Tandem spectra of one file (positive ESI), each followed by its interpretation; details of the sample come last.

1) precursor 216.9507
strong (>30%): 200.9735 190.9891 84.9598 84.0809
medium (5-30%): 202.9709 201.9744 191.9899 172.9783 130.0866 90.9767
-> Likely inorganic or metal-containing ion. A better scan would help confirm this. Confidence 0.78. RT = 13 s

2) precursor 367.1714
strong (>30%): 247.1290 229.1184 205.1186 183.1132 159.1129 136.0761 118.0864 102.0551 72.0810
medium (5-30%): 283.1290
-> Ion C14H27N2O9+, likely [M+H]+ of C14H26N2O9; structure open. Confidence 0.77. RT = 29 s.
Annotated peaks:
72.0810 C4H10N+
102.0551 C4H8NO2+
118.0864 C5H12NO2+
136.0761 C8H10NO+
159.1129 C7H15N2O2+
183.1132 C9H15N2O2+
205.1186 C8H17N2O4+
229.1184 C10H17N2O4+
247.1290 C10H19N2O5+
283.1290 C13H19N2O5+

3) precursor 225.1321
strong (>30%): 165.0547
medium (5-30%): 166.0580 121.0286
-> Tentative composition C12H18NO3+. What was isolated is the M+1 isotope of that ion. Confidence 0.88. RT = 40 s

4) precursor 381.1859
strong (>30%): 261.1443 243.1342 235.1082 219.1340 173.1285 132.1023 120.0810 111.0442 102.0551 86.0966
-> Tentative composition C15H29N2O9+. Confidence 0.74. RT = 67 s.
Annotated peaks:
86.0966 C5H12N+
102.0551 C4H8NO2+
111.0442 C6H7O2+
120.0810 C8H10N+
132.1023 C6H14NO2+
173.1285 C8H17N2O2+
219.1340 C9H19N2O4+
235.1082 C12H15N2O3+
243.1342 C11H19N2O4+
261.1443 C11H21N2O5+

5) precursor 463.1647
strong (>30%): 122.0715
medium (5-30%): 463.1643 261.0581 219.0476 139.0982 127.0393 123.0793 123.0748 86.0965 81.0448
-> Ranked ion formulas (unconfirmed): C21H27N4O6S+ (92% of fragment height). Top candidate: [M+H]+ of C21H26N4O6S. If C21H27N4O6S+: assigned ions: 261.0581 C14H13O3S+, 219.0476 C12H11O2S+, 139.0982 C6H11N4+, 127.0393 C6H7O3+, 122.0715 C6H8N3+, 86.0965 C5H12N+, 81.0448 C4H5N2+. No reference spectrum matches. RT = 123 s

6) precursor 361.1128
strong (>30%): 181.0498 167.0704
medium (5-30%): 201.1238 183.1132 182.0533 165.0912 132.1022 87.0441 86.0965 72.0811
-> Mass differences fit C6H12O6 to 181.0498. Small ions: 167.0704 C9H11O3+, 165.0912 C10H13O2+, 132.1022 C6H14NO2+, 87.0441 C4H7O2+, 86.0965 C5H12N+, 72.0811 C4H10N+. Formula: undetermined. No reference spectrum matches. RT = 130 s

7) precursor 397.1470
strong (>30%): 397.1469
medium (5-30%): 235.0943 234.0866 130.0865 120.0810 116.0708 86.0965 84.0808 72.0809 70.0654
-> Mass differences fit C6H10O5 to 235.0943. Small ions: 130.0865 C6H12NO2+, 120.0810 C8H10N+, 116.0708 C5H10NO2+, 86.0965 C5H12N+, 84.0808 C5H10N+, 72.0809 C4H10N+, 70.0654 C4H8N+. Formula: undetermined. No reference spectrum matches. RT = 139 s

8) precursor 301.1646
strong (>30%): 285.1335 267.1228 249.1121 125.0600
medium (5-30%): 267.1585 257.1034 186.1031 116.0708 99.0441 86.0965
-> Small ions: 125.0600 C7H9O2+, 116.0708 C5H10NO2+, 99.0441 C5H7O2+, 86.0965 C5H12N+. Formula: undetermined. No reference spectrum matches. RT = 146 s

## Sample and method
Species: Homo sapiens
Instrument: Q Exactive
Study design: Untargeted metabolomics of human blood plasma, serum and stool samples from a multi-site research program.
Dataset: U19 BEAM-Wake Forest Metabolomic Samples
Keywords: Serum, Plasma, Fecal
